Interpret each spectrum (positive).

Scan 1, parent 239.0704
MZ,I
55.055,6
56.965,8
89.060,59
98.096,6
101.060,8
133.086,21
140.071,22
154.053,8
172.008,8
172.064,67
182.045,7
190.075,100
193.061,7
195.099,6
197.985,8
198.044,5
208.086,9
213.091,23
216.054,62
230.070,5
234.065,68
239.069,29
Small ions: 133.086 C6H13O3+, 101.060 C5H9O2+, 98.096 C6H12N+, 89.060 C4H9O2+, 55.055 C4H7+. Often a marker: 133.086 (polyethylene glycol unit), 89.060 (polyethylene glycol unit); isomers are possible. No formula scored well. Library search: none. tR 61 s.

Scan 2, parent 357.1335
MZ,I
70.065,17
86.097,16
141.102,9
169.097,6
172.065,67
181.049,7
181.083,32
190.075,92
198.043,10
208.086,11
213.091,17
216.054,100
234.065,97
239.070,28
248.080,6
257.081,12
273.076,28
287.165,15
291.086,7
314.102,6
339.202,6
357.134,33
Small ions: 169.097 C8H13N2O2+, 141.102 C7H13N2O+, 86.097 C5H12N+, 70.065 C4H8N+. Often a marker: 86.097 (leucine or isoleucine immonium), 70.065 (proline immonium); isomers are possible. No formula scored well. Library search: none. tR 61 s.

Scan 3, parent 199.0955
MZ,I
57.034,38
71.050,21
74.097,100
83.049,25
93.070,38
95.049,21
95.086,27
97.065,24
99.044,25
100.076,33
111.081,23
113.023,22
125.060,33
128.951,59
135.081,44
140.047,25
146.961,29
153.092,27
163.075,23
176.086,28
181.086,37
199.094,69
Losses from the precursor: H2O to 181.086, 2 H2O to 163.075, CH2O2 + H2O to 135.081. Small ions: 153.092 C9H13O2+, 135.081 C9H11O+, 125.060 C7H9O2+, 113.023 C5H5O3+, 111.081 C7H11O+, 99.044 C5H7O2+, 97.065 C6H9O+, 95.086 C7H11+, 95.049 C6H7O+, 93.070 C7H9+, 83.049 C5H7O+, 71.050 C4H7O+, 57.034 C3H5O+. No formula scored well. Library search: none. tR 61 s.

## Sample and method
Source: Mus musculus
Acquired on: Q Exactive
Study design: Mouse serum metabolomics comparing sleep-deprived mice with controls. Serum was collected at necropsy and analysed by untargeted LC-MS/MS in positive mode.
Run details: material: serum; method: C18 reverse phase, positive mode, Q Exactive; strain: C57BL/6N; extract: methanol-water (4:1); treatment: sleep deprivation
Study: ONR Primary - plasma
